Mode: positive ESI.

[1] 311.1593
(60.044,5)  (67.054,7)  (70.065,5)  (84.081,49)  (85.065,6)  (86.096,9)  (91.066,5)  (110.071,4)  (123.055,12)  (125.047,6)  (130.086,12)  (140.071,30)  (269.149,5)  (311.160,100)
Ion C15H23N2O5+, likely [M+H]+ of C15H22N2O5; structure open. Elutes at 3.1 min.
Peak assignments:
- m/z 311.160 C15H23N2O5+ (precursor)
- m/z 269.149 C13H21N2O4+
- m/z 140.071 C7H10NO2+
- m/z 130.086 C6H12NO2+
- m/z 125.047 C6H7NO2+•
- m/z 123.055 C6H7N2O+
- m/z 86.096 C5H12N+
- m/z 85.065 C5H9O+
- m/z 84.081 C5H10N+
- m/z 70.065 C4H8N+
- m/z 67.054 C5H7+
- m/z 60.044 C2H6NO+

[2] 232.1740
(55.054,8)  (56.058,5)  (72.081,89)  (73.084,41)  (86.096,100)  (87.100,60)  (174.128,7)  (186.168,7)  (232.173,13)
[M+H]+ of C11H22N2O3; a weak lead is ValylIsoleucine, CCC(C)C(NC(=O)C(N)C(C)C)C(=O)O or something close to it. What was isolated is the M+1 isotope of that ion. Elutes at 3.1 min.

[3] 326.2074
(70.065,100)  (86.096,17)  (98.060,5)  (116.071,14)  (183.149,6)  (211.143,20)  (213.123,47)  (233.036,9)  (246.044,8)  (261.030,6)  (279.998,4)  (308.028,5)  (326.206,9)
[M+H]+ of C16H27N3O4; a weak lead is Ile-Pro-Pro, CCC(C)C(N)C(=O)N1CCCC1C(=O)N1CCCC1C(=O)O or something close to it. Elutes at 3.1 min.
Peak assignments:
- m/z 326.206 C16H28N3O4+ (precursor)
- m/z 213.123 C10H17N2O3+
- m/z 211.143 C11H19N2O2+
- m/z 183.149 C10H19N2O+
- m/z 116.071 C5H10NO2+
- m/z 98.060 C5H8NO+
- m/z 86.096 C5H12N+
- m/z 70.065 C4H8N+
Ranked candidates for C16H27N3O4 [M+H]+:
- 55% Ile-Pro-Pro, CCC(C)C(N)C(=O)N1CCCC1C(=O)N1CCCC1C(=O)O
- 13% Leu-Pro-Pro, CC(C)CC(N)C(=O)N1CCCC1C(=O)N1CCCC1C(=O)O
- 32% something else

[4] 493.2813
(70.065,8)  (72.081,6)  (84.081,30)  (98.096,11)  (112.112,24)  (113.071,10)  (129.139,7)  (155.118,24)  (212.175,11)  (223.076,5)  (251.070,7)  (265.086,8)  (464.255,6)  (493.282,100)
[M+H]+ of C28H36N4O4; a weak lead is O=C1CC2NCCCNCCCCN(CCCN1)C(=O)C1c3c(cccc32)OC1c1ccc(O)cc1 or something close to it. Elutes at 3.2 min.
Peak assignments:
- m/z 493.282 C28H37N4O4+ (precursor)
- m/z 464.255 C27H34N3O4+
- m/z 265.086 C17H13O3+
- m/z 251.070 C16H11O3+
- m/z 223.076 C15H11O2+
- m/z 212.175 C11H22N3O+
- m/z 155.118 C8H15N2O+
- m/z 129.139 C7H17N2+
- m/z 113.071 C5H9N2O+
- m/z 112.112 C7H14N+
- m/z 98.096 C6H12N+
- m/z 84.081 C5H10N+
- m/z 72.081 C4H10N+
- m/z 70.065 C4H8N+
Ranked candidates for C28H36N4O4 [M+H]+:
- 30% O=C1C2c3cc(ccc3OC2c2ccc(O)cc2)C2CC(O)=NCCCN1CCCCNCCCN2
- 18% O=C1CC2NCCCNCCCCN(CCCN1)C(=O)C1c3c(cccc32)OC1c1ccc(O)cc1
- 8% O=C1CC2NCCCNCCCCN(CCCN1)C(=O)C=Cc1ccc(O)c(c1)Oc1ccc2cc1
- 44% something else

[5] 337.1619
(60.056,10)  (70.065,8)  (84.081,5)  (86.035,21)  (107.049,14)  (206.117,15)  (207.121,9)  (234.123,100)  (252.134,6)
Ion formula probably C14H21N6O4+. Another ion of the same compound would help confirm this. Elutes at 3.2 min.
Peak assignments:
- m/z 252.134 C12H18N3O3+
- m/z 234.123 C12H16N3O2+
- m/z 107.049 C7H7O+
- m/z 84.081 C5H10N+
- m/z 70.065 C4H8N+

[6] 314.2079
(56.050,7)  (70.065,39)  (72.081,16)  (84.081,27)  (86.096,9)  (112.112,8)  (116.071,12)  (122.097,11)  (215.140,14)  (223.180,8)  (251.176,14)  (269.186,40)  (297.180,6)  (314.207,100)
Ion formula probably C15H28N3O4+. A better scan would help confirm this. Elutes at 3.2 min.
Peak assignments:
- m/z 314.207 C15H28N3O4+ (precursor)
- m/z 297.180 C15H25N2O4+
- m/z 269.186 C14H25N2O3+
- m/z 251.176 C14H23N2O2+
- m/z 223.180 C13H23N2O+
- m/z 215.140 C10H19N2O3+
- m/z 122.097 C8H12N+
- m/z 116.071 C5H10NO2+
- m/z 112.112 C7H14N+
- m/z 86.096 C5H12N+
- m/z 84.081 C5H10N+
- m/z 72.081 C4H10N+
- m/z 70.065 C4H8N+
- m/z 56.050 C3H6N+

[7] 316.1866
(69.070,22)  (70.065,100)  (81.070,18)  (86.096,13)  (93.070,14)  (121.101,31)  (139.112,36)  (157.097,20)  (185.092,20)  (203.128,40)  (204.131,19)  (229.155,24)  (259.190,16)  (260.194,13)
[M+H]+ of C14H25N3O5; a weak lead is Ser-Pro-Ile, CCC(C)C(NC(=O)C1CCCN1C(=O)C(N)CO)C(=O)O or something close to it. Elutes at 3.3 min.
Peak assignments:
- m/z 229.155 C11H21N2O3+
- m/z 203.128 C10H19O4+
- m/z 185.092 C8H13N2O3+
- m/z 157.097 C7H13N2O2+
- m/z 139.112 C9H15O+
- m/z 121.101 C9H13+
- m/z 93.070 C7H9+
- m/z 86.096 C5H12N+
- m/z 81.070 C6H9+
- m/z 70.065 C4H8N+
- m/z 69.070 C5H9+
Ranked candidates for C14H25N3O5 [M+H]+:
- 12% Ser-Pro-Ile, CCC(C)C(NC(=O)C1CCCN1C(=O)C(N)CO)C(=O)O
- 5% Ser-Pro-Leu, CC(C)CC(NC(=O)C1CCCN1C(=O)C(N)CO)C(=O)O
- 83% something else

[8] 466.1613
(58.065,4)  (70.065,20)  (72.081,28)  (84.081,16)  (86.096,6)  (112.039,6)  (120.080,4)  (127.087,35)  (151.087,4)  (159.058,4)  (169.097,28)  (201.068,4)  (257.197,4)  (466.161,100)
Low-mass fragments fit 169.097 C8H13N2O2+, 151.087 C8H11N2O+, 127.087 C6H11N2O+, 120.080 C8H10N+, 112.039 C5H6NO2+, 86.096 C5H12N+, 84.081 C5H10N+, 72.081 C4H10N+, 70.065 C4H8N+, 58.065 C3H8N+. Often a marker: 86.096 (leucine or isoleucine immonium), 84.081 (lysine or pipecolate immonium), 70.065 (proline immonium); isomers are possible. Candidate ion formulas, none certain: C19H29N3NaO7S+ (93% of fragment height). Elutes at 3.3 min.

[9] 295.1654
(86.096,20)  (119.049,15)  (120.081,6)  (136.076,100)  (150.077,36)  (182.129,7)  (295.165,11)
Ion C15H23N2O4+, likely [M+H]+ of C15H22N2O4; structure open. Elutes at 3.3 min.
Peak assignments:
- m/z 295.165 C15H23N2O4+ (precursor)
- m/z 136.076 C8H10NO+
- m/z 120.081 C8H10N+
- m/z 119.049 C8H7O+
- m/z 86.096 C5H12N+
Ranked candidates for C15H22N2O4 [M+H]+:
- 23% H-Tyr-Ile-OH, CCC(C)C(NC(=O)C(N)Cc1ccc(O)cc1)C(=O)O
- 12% H-Tyr-Leu-OH, CC(C)CC(NC(=O)C(N)Cc1ccc(O)cc1)C(=O)O
- 65% something else

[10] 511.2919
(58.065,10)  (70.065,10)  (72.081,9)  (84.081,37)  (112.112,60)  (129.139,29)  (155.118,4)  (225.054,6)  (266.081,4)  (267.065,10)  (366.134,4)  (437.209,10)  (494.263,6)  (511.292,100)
Ion formula probably C28H39N4O5+. Another ion of the same compound would help confirm this. Elutes at 3.3 min.
Peak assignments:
- m/z 511.292 C28H39N4O5+ (precursor)
- m/z 494.263 C28H36N3O5+
- m/z 366.134 C21H20NO5+
- m/z 267.065 C16H11O4+
- m/z 266.081 C16H12NO3+
- m/z 225.054 C14H9O3+
- m/z 155.118 C8H15N2O+
- m/z 129.139 C7H17N2+
- m/z 112.112 C7H14N+
- m/z 84.081 C5H10N+
- m/z 72.081 C4H10N+
- m/z 70.065 C4H8N+
- m/z 58.065 C3H8N+

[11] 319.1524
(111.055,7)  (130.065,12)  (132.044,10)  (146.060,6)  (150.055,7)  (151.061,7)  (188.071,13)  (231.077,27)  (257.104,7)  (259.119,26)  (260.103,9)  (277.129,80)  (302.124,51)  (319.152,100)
Ion formula probably C14H19N6O3+. A better scan would help confirm this. Elutes at 3.3 min.
Peak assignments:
- m/z 319.152 C14H19N6O3+ (precursor)
- m/z 302.124 C14H16N5O3+
- m/z 277.129 C13H17N4O3+
- m/z 260.103 C13H14N3O3+
- m/z 259.119 C13H15N4O2+
- m/z 257.104 C13H13N4O2+
- m/z 231.077 C12H11N2O3+
- m/z 188.071 C11H10NO2+
- m/z 151.061 C6H7N4O+
- m/z 150.055 C8H8NO2+
- m/z 146.060 C9H8NO+
- m/z 132.044 C8H6NO+
- m/z 130.065 C9H8N+
- m/z 111.055 C5H7N2O+

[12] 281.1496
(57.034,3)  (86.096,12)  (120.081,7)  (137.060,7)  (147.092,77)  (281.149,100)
Ion formula probably C14H21N2O4+. Elutes at 3.3 min.
Peak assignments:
- m/z 281.149 C14H21N2O4+ (precursor)
- m/z 147.092 C9H11N2+
- m/z 137.060 C8H9O2+
- m/z 120.081 C8H10N+
- m/z 86.096 C5H12N+
- m/z 57.034 C3H5O+

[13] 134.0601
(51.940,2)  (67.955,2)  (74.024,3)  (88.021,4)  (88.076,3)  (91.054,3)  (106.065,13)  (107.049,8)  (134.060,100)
Ion C8H8NO+, likely [M+H]+ of C8H7NO; structure open. Elutes at 3.3 min.
Peak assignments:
- m/z 134.060 C8H8NO+ (precursor)
- m/z 107.049 C7H7O+
- m/z 106.065 C7H8N+
- m/z 91.054 C7H7+
Ranked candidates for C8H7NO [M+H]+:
- 6% 3-(5-azabicyclo[2.1.1]hexa-1(5),2-dien-6-yl)prop-2-enal, O=CC=CC1C2=NC1C=C2
- 6% 2,3-dihydroindol-7-one, O=C1C=CC=C2CCN=C12
- 6% 4-(2-iminoethenyl)phenol, N=C=Cc1ccc(O)cc1
- 6% 1-(furan-2-yl)-N-prop-2-ynylmethanimine, C#CCN=Cc1ccco1
- 4% 4-Hydroxyphenylacetonitrile, N#CCc1ccc(O)cc1
- 72% something else

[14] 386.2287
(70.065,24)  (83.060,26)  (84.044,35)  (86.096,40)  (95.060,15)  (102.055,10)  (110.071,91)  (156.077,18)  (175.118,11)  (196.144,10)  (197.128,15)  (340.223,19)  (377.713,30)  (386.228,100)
Ion formula probably C18H32N3O6+. Elutes at 3.3 min.
Peak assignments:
- m/z 386.228 C18H32N3O6+ (precursor)
- m/z 340.223 C17H30N3O4+
- m/z 197.128 C10H17N2O2+
- m/z 196.144 C10H18N3O+
- m/z 156.077 C6H10N3O2+
- m/z 110.071 C5H8N3+
- m/z 102.055 C4H8NO2+
- m/z 95.060 C5H7N2+
- m/z 86.096 C5H12N+
- m/z 84.044 C4H6NO+
- m/z 83.060 C4H7N2+
- m/z 70.065 C4H8N+

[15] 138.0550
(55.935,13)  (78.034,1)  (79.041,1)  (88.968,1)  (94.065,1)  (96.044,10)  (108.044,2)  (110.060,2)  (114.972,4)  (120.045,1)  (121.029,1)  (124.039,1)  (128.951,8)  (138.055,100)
Composition C7H8NO2+; not identified further. Elutes at 3.3 min.

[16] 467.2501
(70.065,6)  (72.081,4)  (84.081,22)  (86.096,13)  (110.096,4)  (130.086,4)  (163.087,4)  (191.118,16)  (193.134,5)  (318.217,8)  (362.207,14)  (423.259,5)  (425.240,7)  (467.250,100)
Ion formula probably C22H35N4O7+. Likely class: Carboxylic acids and derivatives. Elutes at 3.3 min.
Peak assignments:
- m/z 467.250 C22H35N4O7+ (precursor)
- m/z 425.240 C20H33N4O6+
- m/z 423.259 C21H35N4O5+
- m/z 362.207 C19H28N3O4+
- m/z 318.217 C18H28N3O2+
- m/z 193.134 C11H17N2O+
- m/z 191.118 C11H15N2O+
- m/z 163.087 C9H11N2O+
- m/z 130.086 C6H12NO2+
- m/z 110.096 C7H12N+
- m/z 86.096 C5H12N+
- m/z 84.081 C5H10N+
- m/z 72.081 C4H10N+
- m/z 70.065 C4H8N+
Ranked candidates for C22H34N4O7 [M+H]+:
- 11% CC(=O)NC(CCCCN=c1ccn(CCCCC(NC(C)=O)C(=O)O)c(C)c1O)C(=O)O
- 89% something else

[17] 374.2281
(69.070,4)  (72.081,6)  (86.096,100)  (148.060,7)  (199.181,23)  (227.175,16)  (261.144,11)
[M+H]+ of C17H31N3O6; a weak lead is Ile-Ile-Glu, CCC(C)C(N)C(=O)NC(C(=O)NC(CCC(=O)O)C(=O)O)C(C)CC or something close to it. Elutes at 3.4 min.
Peak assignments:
- m/z 261.144 C11H21N2O5+
- m/z 227.175 C12H23N2O2+
- m/z 199.181 C11H23N2O+
- m/z 148.060 C5H10NO4+
- m/z 86.096 C5H12N+
- m/z 72.081 C4H10N+
- m/z 69.070 C5H9+
Ranked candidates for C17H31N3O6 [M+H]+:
- 17% Ile-Ile-Glu, CCC(C)C(N)C(=O)NC(C(=O)NC(CCC(=O)O)C(=O)O)C(C)CC
- 10% Leu-Leu-Glu, CC(C)CC(N)C(=O)NC(CC(C)C)C(=O)NC(CCC(=O)O)C(=O)O
- 7% Ile-Leu-Glu, CCC(C)C(N)C(=O)NC(CC(C)C)C(=O)NC(CCC(=O)O)C(=O)O
- 5% Leu-Ile-Glu, CCC(C)C(NC(=O)C(N)CC(C)C)C(=O)NC(CCC(=O)O)C(=O)O
- 61% something else

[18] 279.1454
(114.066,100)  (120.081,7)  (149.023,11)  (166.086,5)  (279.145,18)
Likely CN(CC(=O)NC(Cc1ccccc1)C(=O)O)C(=N)N or a close isomer (C13H18N4O3, [M+H]+). Elutes at 3.4 min.
Peak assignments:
- m/z 279.145 C13H19N4O3+ (precursor)
- m/z 166.086 C9H12NO2+
- m/z 149.023 C8H5O3+
- m/z 120.081 C8H10N+
- m/z 114.066 C4H8N3O+
Ranked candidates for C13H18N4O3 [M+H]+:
- 71% CN(CC(=O)NC(Cc1ccccc1)C(=O)O)C(=N)N
- 29% something else

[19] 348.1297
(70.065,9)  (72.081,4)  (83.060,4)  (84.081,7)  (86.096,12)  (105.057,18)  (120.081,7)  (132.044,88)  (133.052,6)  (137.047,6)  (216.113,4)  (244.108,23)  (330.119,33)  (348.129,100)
Ion formula probably C15H18N5O5+. Another ion of the same compound would help confirm this. Elutes at 3.4 min.
Peak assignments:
- m/z 348.129 C15H18N5O5+ (precursor)
- m/z 330.119 C15H16N5O4+
- m/z 244.108 C13H14N3O2+
- m/z 216.113 C12H14N3O+
- m/z 132.044 C8H6NO+
- m/z 120.081 C8H10N+
- m/z 105.057 C7H7N+•
- m/z 86.096 C5H12N+
- m/z 84.081 C5H10N+
- m/z 83.060 C4H7N2+
- m/z 72.081 C4H10N+
- m/z 70.065 C4H8N+

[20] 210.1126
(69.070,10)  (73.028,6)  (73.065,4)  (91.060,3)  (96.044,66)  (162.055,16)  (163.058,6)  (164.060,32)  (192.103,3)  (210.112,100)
Ion formula probably C11H16NO3+. Elutes at 3.4 min.
Peak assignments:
- m/z 210.112 C11H16NO3+ (precursor)
- m/z 192.103 C11H14NO2+
- m/z 162.055 C9H8NO2+
- m/z 96.044 C5H6NO+
- m/z 73.065 C4H9O+
- m/z 73.028 C3H5O2+
- m/z 69.070 C5H9+
Ranked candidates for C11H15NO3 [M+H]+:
- 14% 2-(3-hydroxypyridin-1-ium-1-yl)-4-methylpentanoate, CC(C)CC(C(=O)[O-])[n+]1cccc(O)c1
- 86% something else

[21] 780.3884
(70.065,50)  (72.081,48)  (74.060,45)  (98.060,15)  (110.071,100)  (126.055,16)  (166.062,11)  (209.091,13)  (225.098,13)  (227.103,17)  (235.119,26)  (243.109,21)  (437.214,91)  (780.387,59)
Ion formula probably C34H54N9O12+. Elutes at 3.4 min.
Peak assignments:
- m/z 780.387 C34H54N9O12+ (precursor)
- m/z 243.109 C9H15N4O4+
- m/z 235.119 C11H15N4O2+
- m/z 227.103 C10H15N2O4+
- m/z 225.098 C9H13N4O3+
- m/z 209.091 C10H13N2O3+
- m/z 166.062 C7H8N3O2+
- m/z 126.055 C6H8NO2+
- m/z 110.071 C5H8N3+
- m/z 98.060 C5H8NO+
- m/z 74.060 C3H8NO+
- m/z 72.081 C4H10N+
- m/z 70.065 C4H8N+
Ranked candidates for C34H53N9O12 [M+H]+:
- 14% CC(=O)NC(C(=O)NC(C(=O)NC(C(=O)N1CCCC1C(=O)N1CCCC1C(=O)NC(Cc1cnc[nH]1)C(=O)NC(CO)C(=O)O)C(C)C)C(C)O)C(C)O (in silico)
- 86% something else

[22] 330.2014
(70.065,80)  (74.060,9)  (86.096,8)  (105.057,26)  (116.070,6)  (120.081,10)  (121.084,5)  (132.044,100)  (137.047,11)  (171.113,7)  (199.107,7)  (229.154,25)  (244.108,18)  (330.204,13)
Ion C15H28N3O5+, likely [M+H]+ of C15H27N3O5; structure open. Likely class: Carboxylic acids and derivatives. Elutes at 3.4 min.
Peak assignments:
- m/z 330.204 C15H28N3O5+ (precursor)
- m/z 229.154 C11H21N2O3+
- m/z 199.107 C9H15N2O3+
- m/z 171.113 C8H15N2O2+
- m/z 137.047 C7H7NO2+•
- m/z 132.044 C8H6NO+
- m/z 120.081 C8H10N+
- m/z 116.070 C5H10NO2+
- m/z 105.057 C7H7N+•
- m/z 86.096 C5H12N+
- m/z 74.060 C3H8NO+
- m/z 70.065 C4H8N+
Ranked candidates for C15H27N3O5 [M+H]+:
- 9% Thr-Leu-Pro, CC(C)CC(NC(=O)C(N)C(C)O)C(=O)N1CCCC1C(=O)O
- 9% Thr-Ile-Pro, CCC(C)C(NC(=O)C(N)C(C)O)C(=O)N1CCCC1C(=O)O
- 82% something else

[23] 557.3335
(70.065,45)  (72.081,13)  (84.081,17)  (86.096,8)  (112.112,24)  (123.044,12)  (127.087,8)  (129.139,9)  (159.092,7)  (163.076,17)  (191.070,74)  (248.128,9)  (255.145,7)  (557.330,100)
Low-mass fragments fit 129.139 C7H17N2+, 127.087 C6H11N2O+, 123.044 C7H7O2+, 112.112 C7H14N+, 86.096 C5H12N+, 84.081 C5H10N+, 72.081 C4H10N+, 70.065 C4H8N+. Often a marker: 84.081 (lysine or pipecolate immonium), 70.065 (proline immonium); isomers are possible. Candidate ion formulas, none certain: C30H45N4O6+ (96% of fragment height). Elutes at 3.4 min.

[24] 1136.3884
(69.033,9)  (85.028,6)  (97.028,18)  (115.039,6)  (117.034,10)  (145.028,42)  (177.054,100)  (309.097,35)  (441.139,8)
Low-mass fragments fit 115.039 C5H7O3+, 97.028 C5H5O2+, 85.028 C4H5O2+, 69.033 C4H5O+. Elutes at 3.5 min.

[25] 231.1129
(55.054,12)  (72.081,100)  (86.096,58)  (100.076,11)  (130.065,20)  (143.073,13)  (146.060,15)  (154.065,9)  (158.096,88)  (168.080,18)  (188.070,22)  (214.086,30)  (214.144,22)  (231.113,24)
[M+H]+ of C13H14N2O2, probably Tetrahydroharman-3-carboxylic acid, CC1NC(C(=O)O)Cc2c1[nH]c1ccccc21. Elutes at 3.5 min.
Peak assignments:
- m/z 231.113 C13H15N2O2+ (precursor)
- m/z 214.086 C13H12NO2+
- m/z 188.070 C11H10NO2+
- m/z 168.080 C12H10N+
- m/z 158.096 C11H12N+
- m/z 154.065 C11H8N+
- m/z 146.060 C9H8NO+
- m/z 143.073 C10H9N+•
- m/z 130.065 C9H8N+ indolylmethyl (quinolinium)
- m/z 100.076 C5H10NO+
- m/z 72.081 C4H10N+
- m/z 55.054 C4H7+
Ranked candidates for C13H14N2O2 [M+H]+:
- 78% Tetrahydroharman-3-carboxylic acid, CC1NC(C(=O)O)Cc2c1[nH]c1ccccc21
- 4% CC1c2c([nH]c3ccccc23)CNC1C(=O)O
- 18% something else

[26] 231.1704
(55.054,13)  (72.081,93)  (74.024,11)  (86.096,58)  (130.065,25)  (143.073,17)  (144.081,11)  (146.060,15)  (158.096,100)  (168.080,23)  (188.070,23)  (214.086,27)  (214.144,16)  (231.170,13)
Composition C11H23N2O3+; not identified further. Much of the strong signal is not assigned to this ion. Elutes at 3.5 min.

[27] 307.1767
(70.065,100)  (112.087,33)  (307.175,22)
Candidate ion formulas, none certain: C15H23N4O3+ (100% of fragment height). Top candidate: [M+H]+ of C15H22N4O3. If C15H23N4O3+: main product ions: 112.087 C5H10N3+, 70.065 C4H8N+. Elutes at 3.5 min.

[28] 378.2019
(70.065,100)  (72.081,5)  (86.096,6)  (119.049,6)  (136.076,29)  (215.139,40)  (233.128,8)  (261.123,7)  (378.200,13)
[M+H]+ of C19H27N3O5; a weak lead is Tyr-Pro-Val, CC(C)C(NC(=O)C1CCCN1C(=O)C(N)Cc1ccc(O)cc1)C(=O)O or something close to it. Likely class: Carboxylic acids and derivatives. Elutes at 3.5 min.
Peak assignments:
- m/z 378.200 C19H28N3O5+ (precursor)
- m/z 261.123 C14H17N2O3+
- m/z 233.128 C13H17N2O2+
- m/z 215.139 C10H19N2O3+
- m/z 136.076 C8H10NO+
- m/z 119.049 C8H7O+
- m/z 86.096 C5H12N+
- m/z 72.081 C4H10N+
- m/z 70.065 C4H8N+
Ranked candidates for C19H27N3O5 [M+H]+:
- 70% Tyr-Pro-Val, CC(C)C(NC(=O)C1CCCN1C(=O)C(N)Cc1ccc(O)cc1)C(=O)O
- 30% something else

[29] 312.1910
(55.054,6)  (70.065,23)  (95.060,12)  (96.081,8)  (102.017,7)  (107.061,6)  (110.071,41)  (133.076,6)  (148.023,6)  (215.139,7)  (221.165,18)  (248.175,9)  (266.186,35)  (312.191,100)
Ion C15H26N3O4+, likely [M+H]+ of C15H25N3O4; structure open. Elutes at 3.5 min.
Peak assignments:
- m/z 312.191 C15H26N3O4+ (precursor)
- m/z 266.186 C14H24N3O2+
- m/z 248.175 C14H22N3O+
- m/z 221.165 C13H21N2O+
- m/z 215.139 C10H19N2O3+
- m/z 133.076 C8H9N2+
- m/z 110.071 C5H8N3+
- m/z 107.061 C6H7N2+
- m/z 96.081 C6H10N+
- m/z 95.060 C5H7N2+
- m/z 70.065 C4H8N+
- m/z 55.054 C4H7+
Ranked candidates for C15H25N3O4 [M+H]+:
- 8% O=C(CCCCCCCCO)NC(Cc1cnc[nH]1)C(=O)O (in silico)
- 4% CC1NC(=O)NC1CCCCCC(=O)N1CCCC1C(=O)O (in silico)
- 88% something else

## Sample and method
Source: Mus musculus
Mass spectrometer: Q Exactive
This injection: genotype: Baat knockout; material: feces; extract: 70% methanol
Data set: BAAT knockout mouse metabolome
Repository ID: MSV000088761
